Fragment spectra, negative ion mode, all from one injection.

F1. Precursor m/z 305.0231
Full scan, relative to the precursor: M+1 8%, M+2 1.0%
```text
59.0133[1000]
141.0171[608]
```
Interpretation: Probably not a sample metabolite as such: salt cluster ion, C8H12O8Na3-. Eluted at 1201 s.

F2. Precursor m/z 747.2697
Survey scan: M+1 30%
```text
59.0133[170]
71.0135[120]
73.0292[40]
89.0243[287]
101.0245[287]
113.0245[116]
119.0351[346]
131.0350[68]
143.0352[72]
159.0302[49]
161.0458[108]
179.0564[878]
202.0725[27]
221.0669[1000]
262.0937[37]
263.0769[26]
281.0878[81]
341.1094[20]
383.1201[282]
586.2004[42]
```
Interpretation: Best ion formula, uncertain: C28H47N2O21-. Eluted at 1203 s.
Peak formulas, by exact mass: m/z 59.0133 C2H3O2- | m/z 71.0135 C3H3O2- | m/z 89.0243 C3H5O3- | m/z 101.0245 C4H5O3- | m/z 113.0245 C5H5O3- | m/z 119.0351 C4H7O4- | m/z 131.0350 C5H7O4- | m/z 143.0352 C6H7O4- | m/z 159.0302 C6H7O5- | m/z 161.0458 C6H9O5- | m/z 179.0564 C6H11O6- | m/z 221.0669 C8H13O7- | m/z 281.0878 C10H17O9- | m/z 586.2004 C22H36NO17- (loss of C6H11NO4)
Candidates for C28H48N2O21 [M-H]-, with the chance of each: Glycan Man2a, CC(=O)NC1C(O)OC(CO)C(OC2OC(CO)C(OC3OC(COC4OC(CO)C(O)C(O)C4O)C(O)C(O)C3O)C(O)C2NC(C)=O)C1O (0.13) | CC(=O)NC1C(O)OC(COC2OC(CO)C(OC3OC(COC4OC(CO)C(O)C(O)C4O)C(O)C(O)C3O)C(O)C2NC(C)=O)C(O)C1O (in silico) (0.06) | CC(=O)NC1C(O)OC(CO)C(OC2OC(CO)C(OC3OC(CO)C(OC4OC(CO)C(O)C(O)C4O)C(O)C3O)C(O)C2NC(C)=O)C1O (0.05) | something else (0.76)

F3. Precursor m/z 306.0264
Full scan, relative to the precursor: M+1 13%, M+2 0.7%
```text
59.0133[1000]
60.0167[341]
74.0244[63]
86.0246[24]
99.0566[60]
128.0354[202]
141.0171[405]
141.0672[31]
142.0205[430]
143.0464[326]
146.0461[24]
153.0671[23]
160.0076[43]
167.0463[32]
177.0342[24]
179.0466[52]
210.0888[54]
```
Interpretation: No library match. No formula scored well. By mass alone: 143.0464 C5H7N2O3-, 99.0566 C4H7N2O-, 74.0244 C2H4NO2-, 59.0133 C2H3O2-. Eluted at 1203 s.

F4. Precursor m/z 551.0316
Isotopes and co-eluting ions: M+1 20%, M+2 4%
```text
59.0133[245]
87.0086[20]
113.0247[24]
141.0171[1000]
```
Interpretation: Probably not a sample metabolite as such: salt cluster ion, C14H21O14Na6-. Eluted at 1208 s.

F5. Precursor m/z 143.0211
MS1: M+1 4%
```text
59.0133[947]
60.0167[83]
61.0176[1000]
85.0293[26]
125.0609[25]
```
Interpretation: Best ion formula, uncertain: C3H3N4O3-. Eluted at 1208 s.

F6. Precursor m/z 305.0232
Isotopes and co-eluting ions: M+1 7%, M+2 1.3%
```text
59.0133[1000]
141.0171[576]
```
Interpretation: Probably not a sample metabolite as such: salt cluster ion, C8H12O8Na3-. Eluted at 1209 s.

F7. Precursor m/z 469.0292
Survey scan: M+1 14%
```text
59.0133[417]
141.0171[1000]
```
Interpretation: Probably not a sample metabolite as such: salt cluster ion, C12H18O12Na5-. A better scan would help confirm this. Eluted at 1212 s.

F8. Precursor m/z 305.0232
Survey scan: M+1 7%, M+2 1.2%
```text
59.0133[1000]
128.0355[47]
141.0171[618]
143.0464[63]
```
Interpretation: Probably not a sample metabolite as such: salt cluster ion, C8H12O8Na3-. Eluted at 1216 s.

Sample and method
Organism or sample type: Mus musculus
Acquired on: Thermo Exactive Plus Orbitrap
Preparation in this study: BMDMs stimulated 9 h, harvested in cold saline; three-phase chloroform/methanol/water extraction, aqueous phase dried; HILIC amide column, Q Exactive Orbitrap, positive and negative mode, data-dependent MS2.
Genotype: wild type
Method: HILIC, negative mode
Material: bone marrow-derived macrophages
Time: 9 h
Treatment: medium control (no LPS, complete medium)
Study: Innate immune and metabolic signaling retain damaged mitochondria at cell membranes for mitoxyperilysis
